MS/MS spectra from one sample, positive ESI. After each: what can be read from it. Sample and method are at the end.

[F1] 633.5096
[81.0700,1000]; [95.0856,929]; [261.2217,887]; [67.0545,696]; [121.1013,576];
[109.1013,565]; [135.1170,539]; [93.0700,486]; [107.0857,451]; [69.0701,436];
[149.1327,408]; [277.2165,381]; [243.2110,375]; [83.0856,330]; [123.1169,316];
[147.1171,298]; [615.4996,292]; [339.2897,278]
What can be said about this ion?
Tentative composition C39H69O6+. RT 9.0 min.
Annotated peaks: 615.4996 C39H67O5+ loss of H2O; 339.2897 C21H39O3+; 277.2165 C18H29O2+; 261.2217 C18H29O+; 243.2110 C18H27+; 149.1327 C11H17+; 147.1171 C11H15+; 135.1170 C10H15+; 123.1169 C9H15+; 109.1013 C8H13+; 107.0857 C8H11+; 95.0856 C7H11+; 93.0700 C7H9+; 83.0856 C6H11+; 81.0700 C6H9+; 69.0701 C5H9+; 67.0545 C5H7+

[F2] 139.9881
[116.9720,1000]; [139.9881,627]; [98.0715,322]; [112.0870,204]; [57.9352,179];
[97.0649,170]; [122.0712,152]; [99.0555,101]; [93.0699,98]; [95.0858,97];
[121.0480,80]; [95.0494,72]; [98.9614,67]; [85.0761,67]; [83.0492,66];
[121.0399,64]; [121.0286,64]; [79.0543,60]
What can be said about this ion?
Unknown. RT 9.2 min.

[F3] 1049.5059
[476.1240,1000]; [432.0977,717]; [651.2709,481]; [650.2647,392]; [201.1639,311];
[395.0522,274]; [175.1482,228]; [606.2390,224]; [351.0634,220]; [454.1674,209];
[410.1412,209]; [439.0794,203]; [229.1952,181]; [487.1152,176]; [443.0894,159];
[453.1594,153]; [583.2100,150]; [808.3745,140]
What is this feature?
Unknown. RT 9.1 min.

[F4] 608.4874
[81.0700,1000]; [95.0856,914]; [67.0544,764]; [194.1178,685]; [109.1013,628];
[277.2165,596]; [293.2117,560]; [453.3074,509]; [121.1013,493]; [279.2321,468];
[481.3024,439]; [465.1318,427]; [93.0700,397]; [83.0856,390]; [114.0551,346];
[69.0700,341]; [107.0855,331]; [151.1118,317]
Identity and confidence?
Tentative formulas, best first: C36H66NO6+ 0.32. Fragments with one fitting formula: 151.1118 C10H15O+, 114.0551 C5H8NO2+, 109.1013 C8H13+, 107.0855 C8H11+, 95.0856 C7H11+, 93.0700 C7H9+, 83.0856 C6H11+, 81.0700 C6H9+, 69.0700 C5H9+, 67.0544 C5H7+. RT 9.1 min.

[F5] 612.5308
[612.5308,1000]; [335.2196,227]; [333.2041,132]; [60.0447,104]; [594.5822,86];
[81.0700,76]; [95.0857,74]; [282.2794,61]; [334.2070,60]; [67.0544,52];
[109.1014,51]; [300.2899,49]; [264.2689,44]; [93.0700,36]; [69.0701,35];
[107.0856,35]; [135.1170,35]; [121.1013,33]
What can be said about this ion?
Likely formula C38H71NO3 ([M+Na]+, ion C38H71NNaO3+). This ion alone may not settle the call. Confidence 0.74. RT 9.1 min.
Annotated peaks: 612.5308 C38H71NNaO3+ (precursor); 300.2899 C18H38NO2+; 282.2794 C18H36NO+; 264.2689 C18H34N+; 135.1170 C10H15+; 109.1014 C8H13+; 107.0856 C8H11+; 95.0857 C7H11+; 93.0700 C7H9+; 81.0700 C6H9+; 69.0701 C5H9+; 67.0544 C5H7+; 60.0447 C2H6NO+

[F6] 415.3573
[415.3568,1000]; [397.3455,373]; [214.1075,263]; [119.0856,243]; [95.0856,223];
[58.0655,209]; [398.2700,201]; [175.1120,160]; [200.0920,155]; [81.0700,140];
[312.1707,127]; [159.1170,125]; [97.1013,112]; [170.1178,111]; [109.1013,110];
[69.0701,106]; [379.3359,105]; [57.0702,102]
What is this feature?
The ion is C28H47O2+. Class: Steroids and steroid derivatives. Confidence 0.98. RT 9.2 min.
Annotated peaks: 415.3568 C28H47O2+ (precursor); 379.3359 C28H43+ loss of 2 H2O; 175.1120 C12H15O+; 159.1170 C12H15+; 119.0856 C9H11+; 109.1013 C8H13+; 97.1013 C7H13+; 95.0856 C7H11+; 81.0700 C6H9+; 69.0701 C5H9+; 57.0702 C4H9+
Chance of each structure for C28H46O2 [M+H]+: CC(C)C(C)C(O)CC(C)C1CCC2C3=CC=C4CC(O)CCC4(C)C3CCC21C: 14%; 5alpha-ergosta-7,22-diene-3beta,5-diol, CC(C)C(C)C=CC(C)C1CCC2C3=CCC4(O)CC(O)CCC4(C)C3CCC21C: 7%; C=C(CCC(C)(O)C1CCC2C3=CCC4CC(O)CCC4(C)C3CCC21C)C(C)C: 5%; Ergosta-5,24(28)-diene-3,7-diol, C=C(CCC(C)C1CCC2C3C(O)C=C4CC(O)CCC4(C)C3CCC12C)C(C)C: 4%; not listed: 70%

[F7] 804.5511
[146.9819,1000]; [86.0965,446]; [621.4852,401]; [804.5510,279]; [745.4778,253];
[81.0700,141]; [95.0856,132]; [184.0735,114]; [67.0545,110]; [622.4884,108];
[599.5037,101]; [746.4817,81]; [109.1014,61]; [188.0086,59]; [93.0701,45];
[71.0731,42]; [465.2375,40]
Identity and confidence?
A weak lead: PC 36:4, C44H80NO8P, [M+Na]+. Confidence 0.60. RT 9.1 min.
Annotated peaks: 804.5510 C44H80NNaO8P+ (precursor); 745.4778 C41H71NaO8P+ loss of C3H9N; 599.5037 C39H67O4+; 465.2375 C23H39NaO6P+; 188.0086 C4H8NNaO4P+; 146.9819 C2H5NaO4P+; 109.1014 C8H13+; 95.0856 C7H11+; 93.0701 C7H9+; 86.0965 C5H12N+; 81.0700 C6H9+; 67.0545 C5H7+

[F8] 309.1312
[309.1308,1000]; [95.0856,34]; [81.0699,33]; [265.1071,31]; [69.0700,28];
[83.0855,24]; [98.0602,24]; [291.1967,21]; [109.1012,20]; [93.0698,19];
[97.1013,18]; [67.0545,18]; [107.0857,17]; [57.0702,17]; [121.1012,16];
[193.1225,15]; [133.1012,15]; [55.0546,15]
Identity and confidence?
Likely formula C14H22O6 ([M+Na]+, ion C14H22NaO6+). Confidence 0.73. RT 9.1 min.
Annotated peaks: 309.1308 C14H22NaO6+ (precursor); 193.1225 C12H17O2+; 133.1012 C10H13+; 109.1012 C8H13+; 107.0857 C8H11+; 97.1013 C7H13+; 95.0856 C7H11+; 93.0698 C7H9+; 83.0855 C6H11+; 81.0699 C6H9+; 69.0700 C5H9+; 67.0545 C5H7+; 57.0702 C4H9+; 55.0546 C4H7+

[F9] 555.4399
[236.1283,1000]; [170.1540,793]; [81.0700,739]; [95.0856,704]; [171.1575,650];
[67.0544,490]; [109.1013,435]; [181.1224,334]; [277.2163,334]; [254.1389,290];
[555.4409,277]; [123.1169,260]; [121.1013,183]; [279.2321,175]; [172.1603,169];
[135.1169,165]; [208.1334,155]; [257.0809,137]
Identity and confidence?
Fragments with one fitting formula: 170.1540 C10H20NO+, 135.1169 C10H15+, 123.1169 C9H15+, 109.1013 C8H13+, 95.0856 C7H11+, 81.0700 C6H9+, 67.0544 C5H7+. RT 9.1 min.

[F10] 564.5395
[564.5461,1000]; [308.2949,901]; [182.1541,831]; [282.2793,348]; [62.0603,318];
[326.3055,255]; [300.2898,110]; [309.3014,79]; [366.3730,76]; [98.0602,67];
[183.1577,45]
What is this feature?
Fragments with one fitting formula: 98.0602 C5H8NO+, 62.0603 C2H8NO+. RT 9.2 min.

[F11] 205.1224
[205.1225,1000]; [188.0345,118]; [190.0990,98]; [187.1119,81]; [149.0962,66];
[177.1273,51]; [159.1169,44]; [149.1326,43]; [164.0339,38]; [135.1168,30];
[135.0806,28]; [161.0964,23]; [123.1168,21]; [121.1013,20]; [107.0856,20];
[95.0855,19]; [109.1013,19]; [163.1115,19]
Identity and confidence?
The ion is C13H17O2+. Confidence 0.97. RT 9.1 min.
Annotated peaks: 205.1225 C13H17O2+ (precursor); 190.0990 C12H14O2+•; 187.1119 C13H15O+ loss of H2O; 177.1273 C12H17O+ loss of CO; 163.1115 C11H15O+ loss of C2H2O; 161.0964 C11H13O+ loss of C2H4O; 159.1169 C12H15+ loss of CH2O2; 149.1326 C11H17+ loss of C2O2; 149.0962 C10H13O+ loss of C3H4O; 135.1168 C10H15+ loss of C3H2O2; 135.0806 C9H11O+ loss of C4H6O; 123.1168 C9H15+ loss of C4H2O2; 109.1013 C8H13+ loss of C5H4O2; 107.0856 C8H11+ loss of C5H6O2; 95.0855 C7H11+
Chance of each structure for C13H16O2 [M+H]+: 2,5,7,8-tetramethyl-2H-chromen-6-ol, Cc1c(C)c2c(c(C)c1O)C=CC(C)O2: 26%; not listed: 74%

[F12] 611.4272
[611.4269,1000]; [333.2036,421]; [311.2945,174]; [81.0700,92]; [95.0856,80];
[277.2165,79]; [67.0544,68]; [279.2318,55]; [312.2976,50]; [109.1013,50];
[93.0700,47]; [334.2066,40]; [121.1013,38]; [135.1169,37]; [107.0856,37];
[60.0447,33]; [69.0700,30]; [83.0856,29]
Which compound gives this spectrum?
Tentative composition C36H60NaO6+. This ion alone may not settle the call. Confidence 0.87. RT 9.0 min.
Annotated peaks: 611.4269 C36H60NaO6+ (precursor); 333.2036 C18H30NaO4+; 311.2945 C20H39O2+; 279.2318 C18H31O2+; 277.2165 C18H29O2+; 135.1169 C10H15+; 109.1013 C8H13+; 107.0856 C8H11+; 95.0856 C7H11+; 93.0700 C7H9+; 83.0856 C6H11+; 81.0700 C6H9+; 69.0700 C5H9+; 67.0544 C5H7+

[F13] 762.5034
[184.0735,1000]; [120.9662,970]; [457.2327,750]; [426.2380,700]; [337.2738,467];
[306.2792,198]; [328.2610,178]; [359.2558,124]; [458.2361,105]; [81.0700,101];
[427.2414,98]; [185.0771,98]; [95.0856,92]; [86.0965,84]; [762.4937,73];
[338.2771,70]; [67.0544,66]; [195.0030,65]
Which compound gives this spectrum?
Tentative composition C41H74NNaO8P+. Confidence 0.71. RT 9.0 min.
Annotated peaks: 457.2327 C21H39NaO7P+; 426.2380 C20H38NNaO5P+; 359.2558 C21H36NaO3+; 337.2738 C21H37O3+; 328.2610 C20H35NNaO+; 306.2792 C20H36NO+; 195.0030 C3H9NaO6P+; 95.0856 C7H11+; 86.0965 C5H12N+; 81.0700 C6H9+; 67.0544 C5H7+

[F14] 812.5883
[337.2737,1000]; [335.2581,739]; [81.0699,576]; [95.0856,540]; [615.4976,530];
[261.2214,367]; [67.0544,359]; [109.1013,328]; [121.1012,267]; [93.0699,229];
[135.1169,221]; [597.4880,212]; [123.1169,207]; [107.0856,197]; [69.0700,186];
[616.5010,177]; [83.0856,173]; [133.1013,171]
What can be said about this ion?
Fragments with one fitting formula: 135.1169 C10H15+, 133.1013 C10H13+, 123.1169 C9H15+, 109.1013 C8H13+, 107.0856 C8H11+, 95.0856 C7H11+, 93.0699 C7H9+, 83.0856 C6H11+, 81.0699 C6H9+, 69.0700 C5H9+, 67.0544 C5H7+. RT 9.1 min.

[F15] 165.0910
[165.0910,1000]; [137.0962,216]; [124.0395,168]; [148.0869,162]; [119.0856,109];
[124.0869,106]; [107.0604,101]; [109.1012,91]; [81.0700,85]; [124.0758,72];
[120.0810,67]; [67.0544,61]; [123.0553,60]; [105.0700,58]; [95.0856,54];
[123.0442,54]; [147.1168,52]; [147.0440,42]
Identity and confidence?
Neutral losses: CO to 137.0962, C3H6 to 123.0442, CH2O2 to 119.0856, C2H4O2 to 105.0700. Fragments with one fitting formula: 148.0869 C8H10N3+, 137.0962 C9H13O+, 124.0869 C6H10N3+, 124.0758 C7H10NO+, 123.0553 C6H7N2O+, 123.0442 C7H7O2+, 120.0810 C8H10N+, 119.0856 C9H11+, 109.1012 C8H13+, 107.0604 C6H7N2+, 105.0700 C8H9+, 95.0856 C7H11+, 81.0700 C6H9+, 67.0544 C5H7+. Commonly read as 120.0810 (phenylalanine immonium), though other structures fit. RT 9.1 min.

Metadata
Sample origin: Alternaria
MS platform: Q Exactive
Preparation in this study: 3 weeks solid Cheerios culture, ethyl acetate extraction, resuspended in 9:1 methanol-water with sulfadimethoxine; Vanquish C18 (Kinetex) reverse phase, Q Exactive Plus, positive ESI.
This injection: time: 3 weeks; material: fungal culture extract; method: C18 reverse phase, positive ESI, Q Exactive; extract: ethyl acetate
Project: Chemical and Genetic Fungal Diversity
Keywords: LCMS, ALTERNARIA
